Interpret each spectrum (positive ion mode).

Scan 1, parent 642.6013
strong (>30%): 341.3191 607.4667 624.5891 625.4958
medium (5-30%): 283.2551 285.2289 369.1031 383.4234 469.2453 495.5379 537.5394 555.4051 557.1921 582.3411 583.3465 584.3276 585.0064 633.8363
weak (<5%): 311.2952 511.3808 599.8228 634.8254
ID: Ion formula probably C39H80NO5+. Elutes at 25.1 min.

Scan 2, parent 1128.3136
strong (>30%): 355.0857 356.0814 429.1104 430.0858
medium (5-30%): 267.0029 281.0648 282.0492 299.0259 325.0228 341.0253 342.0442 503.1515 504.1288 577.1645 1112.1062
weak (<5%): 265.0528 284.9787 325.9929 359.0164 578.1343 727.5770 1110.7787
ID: Likely siloxane background ion. A better scan would help confirm this. Estimated probability 0.93. Elutes at 25.5 min.

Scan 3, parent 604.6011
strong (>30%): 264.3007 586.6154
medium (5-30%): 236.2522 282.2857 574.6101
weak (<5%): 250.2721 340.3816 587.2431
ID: The ion is C40H78NO2+. A better scan would help confirm this. Much of the strong signal is not assigned to this ion. Elutes at 24.5 min.

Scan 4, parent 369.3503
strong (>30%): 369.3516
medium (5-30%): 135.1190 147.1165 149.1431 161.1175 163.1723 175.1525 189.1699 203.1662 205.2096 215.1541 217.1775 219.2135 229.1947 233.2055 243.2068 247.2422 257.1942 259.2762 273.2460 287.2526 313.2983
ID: Ion formula probably C27H45+. A better scan would help confirm this. Elutes at 25.4 min.

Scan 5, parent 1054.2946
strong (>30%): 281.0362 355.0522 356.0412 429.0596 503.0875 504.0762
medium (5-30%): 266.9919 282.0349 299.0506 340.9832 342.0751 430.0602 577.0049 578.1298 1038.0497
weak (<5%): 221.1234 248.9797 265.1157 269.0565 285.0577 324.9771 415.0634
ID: Likely siloxane background ion. A better scan would help confirm this. Estimated probability 0.93. Elutes at 25.1 min.

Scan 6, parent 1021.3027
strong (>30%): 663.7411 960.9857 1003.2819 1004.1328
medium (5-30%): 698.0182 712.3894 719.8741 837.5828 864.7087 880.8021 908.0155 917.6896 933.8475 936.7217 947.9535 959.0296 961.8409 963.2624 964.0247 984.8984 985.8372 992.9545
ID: Ion formula probably C47H54N2NaO22+. This ion alone may not settle the call. Elutes at 24.6 min.

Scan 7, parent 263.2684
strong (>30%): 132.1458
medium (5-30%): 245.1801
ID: Ion formula probably C14H35N2O2+. A better scan would help confirm this. Much of the strong signal is not assigned to this ion. Elutes at 25.4 min.

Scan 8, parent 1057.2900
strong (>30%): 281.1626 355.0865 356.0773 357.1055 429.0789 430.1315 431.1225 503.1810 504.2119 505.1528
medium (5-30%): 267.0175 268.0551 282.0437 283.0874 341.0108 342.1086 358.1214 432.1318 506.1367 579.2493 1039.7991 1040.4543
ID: Likely siloxane background ion. A better scan would help confirm this. Estimated probability 0.93. Elutes at 25.1 min.

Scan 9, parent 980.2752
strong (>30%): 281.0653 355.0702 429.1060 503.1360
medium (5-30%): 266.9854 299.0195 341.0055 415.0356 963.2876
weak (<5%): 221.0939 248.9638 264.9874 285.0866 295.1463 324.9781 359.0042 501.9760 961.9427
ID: Ion C45H51NNaO22+, likely [M+Na]+ of C45H51NO22; structure open. A better scan would help confirm this. Estimated probability 0.92. Elutes at 24.8 min.
Peaks: 503.1360 C19H28NaO14+ | 429.1060 C11H25O17+ | 355.0702 C8H19O15+ | 281.0653 C13H13O7+ | 221.0939 C14H14NaO+

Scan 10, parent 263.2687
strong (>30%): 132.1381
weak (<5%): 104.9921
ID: Ion formula probably C14H35N2O2+. Estimated probability 0.74. Elutes at 25.0 min.
Peaks: 132.1381 C7H18NO+

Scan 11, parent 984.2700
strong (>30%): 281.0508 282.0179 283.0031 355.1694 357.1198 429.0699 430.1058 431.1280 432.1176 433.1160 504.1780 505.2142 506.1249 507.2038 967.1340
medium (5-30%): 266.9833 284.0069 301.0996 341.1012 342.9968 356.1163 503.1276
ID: Likely siloxane background ion. A better scan would help confirm this. Estimated probability 0.93. Elutes at 24.7 min.

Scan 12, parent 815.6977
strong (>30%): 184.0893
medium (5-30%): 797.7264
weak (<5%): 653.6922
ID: Ion formula probably C47H96N2O6P+. Elutes at 24.7 min.

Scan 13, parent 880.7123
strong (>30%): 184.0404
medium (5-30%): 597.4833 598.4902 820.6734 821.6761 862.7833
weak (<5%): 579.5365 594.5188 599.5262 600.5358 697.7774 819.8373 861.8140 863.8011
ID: Ion formula probably C52H99NO7P+. A better scan would help confirm this. Elutes at 24.9 min.

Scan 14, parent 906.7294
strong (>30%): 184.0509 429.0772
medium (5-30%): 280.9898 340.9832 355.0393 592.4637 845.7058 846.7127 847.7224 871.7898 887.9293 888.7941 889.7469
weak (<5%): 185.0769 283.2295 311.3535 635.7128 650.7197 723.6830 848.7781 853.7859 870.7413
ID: Ion formula probably C54H101NO7P+. A better scan would help confirm this. Elutes at 24.6 min.

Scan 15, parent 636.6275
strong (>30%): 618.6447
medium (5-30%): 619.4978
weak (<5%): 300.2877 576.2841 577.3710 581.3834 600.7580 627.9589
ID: The ion is C41H82NO3+. A better scan would help confirm this. Much of the strong signal is not assigned to this ion. Elutes at 24.9 min.

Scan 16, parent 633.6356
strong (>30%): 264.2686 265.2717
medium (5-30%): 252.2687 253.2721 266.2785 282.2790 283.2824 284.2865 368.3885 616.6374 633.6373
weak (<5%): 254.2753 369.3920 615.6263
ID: Ion formula probably C42H82NO2+. What was isolated is the M+1 isotope of that ion. Elutes at 25.3 min.

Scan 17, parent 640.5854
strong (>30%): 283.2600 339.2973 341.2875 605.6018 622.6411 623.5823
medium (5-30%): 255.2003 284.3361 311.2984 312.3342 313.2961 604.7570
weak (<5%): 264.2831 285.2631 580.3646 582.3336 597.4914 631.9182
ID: Ion formula probably C39H78NO5+. Elutes at 24.4 min.

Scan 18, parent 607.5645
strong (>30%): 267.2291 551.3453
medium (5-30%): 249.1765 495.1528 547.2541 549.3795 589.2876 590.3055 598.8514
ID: The ion is C39H75O4+. A better scan would help confirm this. Elutes at 25.2 min.

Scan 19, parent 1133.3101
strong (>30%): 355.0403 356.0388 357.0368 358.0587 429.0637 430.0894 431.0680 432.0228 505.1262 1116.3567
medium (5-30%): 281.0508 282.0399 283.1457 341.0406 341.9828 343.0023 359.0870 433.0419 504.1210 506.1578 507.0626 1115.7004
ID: Likely siloxane background ion. A better scan would help confirm this. Estimated probability 0.93. Elutes at 25.5 min.

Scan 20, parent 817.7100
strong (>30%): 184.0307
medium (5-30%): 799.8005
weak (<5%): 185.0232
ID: Ion formula probably C47H98N2O6P+. A better scan would help confirm this. Elutes at 24.5 min.

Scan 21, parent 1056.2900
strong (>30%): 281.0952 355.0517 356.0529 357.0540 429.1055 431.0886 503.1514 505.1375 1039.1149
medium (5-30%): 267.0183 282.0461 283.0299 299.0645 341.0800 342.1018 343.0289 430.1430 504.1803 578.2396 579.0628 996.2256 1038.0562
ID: Likely siloxane background ion. A better scan would help confirm this. Estimated probability 0.89. Elutes at 25.2 min.

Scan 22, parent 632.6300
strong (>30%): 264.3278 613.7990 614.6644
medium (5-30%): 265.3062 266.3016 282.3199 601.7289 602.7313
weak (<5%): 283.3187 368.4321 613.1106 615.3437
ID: The ion is C42H82NO2+. A better scan would help confirm this. Much of the strong signal is not assigned to this ion. Elutes at 24.5 min.

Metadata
Instrument: LTQ Velos ETD
Run type: pooled QC
Method: LC-MS/MS lipidomics positive mode
Data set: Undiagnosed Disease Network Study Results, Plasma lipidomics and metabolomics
